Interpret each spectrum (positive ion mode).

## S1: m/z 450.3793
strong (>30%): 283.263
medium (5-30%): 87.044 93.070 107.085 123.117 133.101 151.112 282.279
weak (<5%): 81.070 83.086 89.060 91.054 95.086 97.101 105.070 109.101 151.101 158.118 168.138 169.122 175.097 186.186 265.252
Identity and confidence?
Ion C24H52NO6+, likely [M+NH4]+ of C24H48O6; structure open. Much of the strong signal is not assigned to this ion. Retention time: 11.6 min.

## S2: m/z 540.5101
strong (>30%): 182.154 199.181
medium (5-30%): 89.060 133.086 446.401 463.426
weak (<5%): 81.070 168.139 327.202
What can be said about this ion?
By mass alone: 133.086 C6H13O3+, 89.060 C4H9O2+. Candidate ion formulas, none certain: C32H66N3O3+ 0.41. Retention time: 11.6 min.

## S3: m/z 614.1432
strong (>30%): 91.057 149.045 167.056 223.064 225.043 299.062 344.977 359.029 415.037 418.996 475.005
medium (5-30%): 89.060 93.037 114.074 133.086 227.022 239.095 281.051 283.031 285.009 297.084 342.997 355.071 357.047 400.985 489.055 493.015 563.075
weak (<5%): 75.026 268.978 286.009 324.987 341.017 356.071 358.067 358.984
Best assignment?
By mass alone: 149.045 C5H9O5+, 133.086 C6H13O3+, 89.060 C4H9O2+. Retention time: 11.6 min.

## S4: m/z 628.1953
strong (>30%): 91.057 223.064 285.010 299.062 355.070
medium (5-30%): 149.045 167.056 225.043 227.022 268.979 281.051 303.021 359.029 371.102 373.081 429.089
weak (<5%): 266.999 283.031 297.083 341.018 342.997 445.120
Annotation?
Likely siloxane background ion. Retention time: 11.7 min.

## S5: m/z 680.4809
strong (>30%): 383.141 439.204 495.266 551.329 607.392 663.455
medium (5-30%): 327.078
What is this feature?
[M+NH4]+ of C42H63O4P, probably Tris(2,4-di-tert-butylphenyl)phosphate, CC(C)(C)c1ccc(OP(=O)(Oc2ccc(C(C)(C)C)cc2C(C)(C)C)Oc2ccc(C(C)(C)C)cc2C(C)(C)C)c(C(C)(C)C)c1. Class: Organic phosphoric acids and derivatives. Retention time: 11.7 min.
Assigned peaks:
  327.078: C18H16O4P+
  383.141: C22H24O4P+
  439.204: C26H32O4P+
  495.266: C30H40O4P+ loss of C12H27N
  551.329: C34H48O4P+ loss of C8H19N
  607.392: C38H56O4P+ loss of C4H11N
  663.455: C42H64O4P+ loss of NH3
Structure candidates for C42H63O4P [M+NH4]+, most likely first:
  Tris(2,4-di-tert-butylphenyl)phosphate, CC(C)(C)c1ccc(OP(=O)(Oc2ccc(C(C)(C)C)cc2C(C)(C)C)Oc2ccc(C(C)(C)C)cc2C(C)(C)C)c(C(C)(C)C)c1 (84%)
  none of these (16%)

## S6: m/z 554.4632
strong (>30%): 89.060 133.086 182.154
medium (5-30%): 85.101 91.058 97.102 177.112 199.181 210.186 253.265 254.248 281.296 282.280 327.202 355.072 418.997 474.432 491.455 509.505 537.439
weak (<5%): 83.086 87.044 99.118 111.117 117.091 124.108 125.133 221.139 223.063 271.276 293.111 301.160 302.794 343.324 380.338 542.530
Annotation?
Tentative composition C29H64NO8+. Retention time: 11.7 min.
Assigned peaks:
  85.101: C6H13+
  87.044: C4H7O2+
  97.102: C7H13+
  182.154: C11H20NO+
  210.186: C13H24NO+
  254.248: C16H32NO+
  282.280: C18H36NO+
  327.202: C14H31O8+

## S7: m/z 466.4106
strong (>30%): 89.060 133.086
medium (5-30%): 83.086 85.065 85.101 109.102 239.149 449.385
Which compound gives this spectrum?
Tentatively CCCCCCCCCCCCCCCOCCOCCOCCOCCOCCO or a related isomer (C25H52O6, [M+NH4]+). Class: Organooxygen compounds. Retention time: 11.7 min.
Assigned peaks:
  83.086: C6H11+
  85.065: C5H9O+
  85.101: C6H13+
  109.102: C8H13+
  239.149: C10H23O6+
  449.385: C25H53O6+ loss of NH3
Structure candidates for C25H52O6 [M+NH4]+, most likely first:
  CCCCCCCCCCCCCCCOCCOCCOCCOCCOCCO (52%)
  none of these (48%)

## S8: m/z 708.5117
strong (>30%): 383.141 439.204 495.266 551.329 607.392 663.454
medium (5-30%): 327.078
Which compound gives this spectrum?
Likely siloxane background ion. This scan alone may not settle the call. Retention time: 11.8 min.

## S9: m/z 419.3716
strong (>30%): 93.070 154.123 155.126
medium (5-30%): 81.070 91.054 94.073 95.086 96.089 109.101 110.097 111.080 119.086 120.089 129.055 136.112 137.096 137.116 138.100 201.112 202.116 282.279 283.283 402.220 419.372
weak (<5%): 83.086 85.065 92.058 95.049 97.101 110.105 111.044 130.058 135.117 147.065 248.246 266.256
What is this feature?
By mass alone: 154.123 C9H16NO+, 137.096 C9H13O+, 136.112 C9H14N+, 129.055 C6H9O3+, 119.086 C9H11+, 111.080 C7H11O+, 110.097 C7H12N+, 109.101 C8H13+, 95.086 C7H11+, 93.070 C7H9+, 91.054 C7H7+, 81.070 C6H9+. Retention time: 11.8 min.

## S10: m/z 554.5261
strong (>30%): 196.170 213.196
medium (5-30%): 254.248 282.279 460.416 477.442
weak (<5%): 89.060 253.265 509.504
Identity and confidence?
Candidate ion formulas, none certain: C33H68N3O3+ 0.50. The first would be C33H67N3O3 as [M+H]+. Assuming C33H68N3O3+: peaks explained: 477.442 C30H57N2O2+, 282.279 C18H36NO+, 254.248 C16H32NO+, 213.196 C12H25N2O+, 196.170 C12H22NO+. Retention time: 11.8 min.

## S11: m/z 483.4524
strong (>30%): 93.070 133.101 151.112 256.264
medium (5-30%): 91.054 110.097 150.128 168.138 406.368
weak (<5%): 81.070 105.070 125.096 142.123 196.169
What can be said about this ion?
Tentative composition C29H59N2O3+. Another ion of the same compound would help confirm this. Retention time: 11.8 min.
Assigned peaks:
  91.054: C7H7+
  93.070: C7H9+
  110.097: C7H12N+
  133.101: C10H13+
  150.128: C10H16N+
  151.112: C10H15O+
  168.138: C10H18NO+
  256.264: C16H34NO+
  406.368: C26H48NO2+ loss of C3H11NO

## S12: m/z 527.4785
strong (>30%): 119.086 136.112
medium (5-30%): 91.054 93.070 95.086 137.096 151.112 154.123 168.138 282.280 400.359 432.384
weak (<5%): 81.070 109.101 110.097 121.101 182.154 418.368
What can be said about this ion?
Ion C31H63N2O4+, likely [M+NH4]+ of C31H59NO4; structure open. Retention time: 11.8 min.
Assigned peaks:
  91.054: C7H7+
  93.070: C7H9+
  95.086: C7H11+
  110.097: C7H12N+
  119.086: C9H11+
  136.112: C9H14N+
  137.096: C9H13O+
  151.112: C10H15O+
  154.123: C9H16NO+
  168.138: C10H18NO+
  282.280: C18H36NO+
  432.384: C28H50NO2+ loss of C3H13NO2

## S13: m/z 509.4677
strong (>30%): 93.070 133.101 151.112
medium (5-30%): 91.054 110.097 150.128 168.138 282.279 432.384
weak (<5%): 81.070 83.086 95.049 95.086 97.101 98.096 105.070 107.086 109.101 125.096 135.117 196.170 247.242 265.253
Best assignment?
Tentative composition C31H61N2O3+. Another ion of the same compound would help confirm this. Retention time: 11.8 min.
Assigned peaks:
  81.070: C6H9+
  91.054: C7H7+
  93.070: C7H9+
  105.070: C8H9+
  110.097: C7H12N+
  133.101: C10H13+
  150.128: C10H16N+
  151.112: C10H15O+
  168.138: C10H18NO+
  282.279: C18H36NO+
  432.384: C28H50NO2+ loss of C3H11NO

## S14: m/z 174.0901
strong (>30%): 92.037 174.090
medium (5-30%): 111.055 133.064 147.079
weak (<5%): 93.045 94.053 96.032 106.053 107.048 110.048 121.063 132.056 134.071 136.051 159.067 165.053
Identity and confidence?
Losses from the precursor: HCN to 147.079. By mass alone: 132.056 C7H6N3+. Retention time: 11.9 min.

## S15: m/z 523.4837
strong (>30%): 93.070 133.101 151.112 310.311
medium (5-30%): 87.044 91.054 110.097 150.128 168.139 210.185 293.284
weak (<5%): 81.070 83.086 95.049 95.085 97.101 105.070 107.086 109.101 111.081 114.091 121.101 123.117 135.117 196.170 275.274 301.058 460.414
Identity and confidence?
Tentative composition C32H63N2O3+. Another ion of the same compound would help confirm this. Retention time: 12.0 min.
Assigned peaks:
  81.070: C6H9+
  83.086: C6H11+
  87.044: C4H7O2+
  91.054: C7H7+
  93.070: C7H9+
  95.085: C7H11+
  105.070: C8H9+
  109.101: C8H13+
  110.097: C7H12N+
  133.101: C10H13+
  150.128: C10H16N+
  151.112: C10H15O+
  168.139: C10H18NO+
  196.170: C12H22NO+
  210.185: C13H24NO+
  293.284: C20H37O+
  310.311: C20H40NO+
  460.414: C30H54NO2+ loss of C2H9NO

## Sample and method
Source given for the study: environmental samples
Instrument: Q Exactive
Study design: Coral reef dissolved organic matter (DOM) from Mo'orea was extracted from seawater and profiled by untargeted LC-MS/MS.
Method: Q Exactive LC-MS/MS, PPL extract
Material: seawater DOM (PPL extract)
Setting: coral reef, Mo'orea
Title: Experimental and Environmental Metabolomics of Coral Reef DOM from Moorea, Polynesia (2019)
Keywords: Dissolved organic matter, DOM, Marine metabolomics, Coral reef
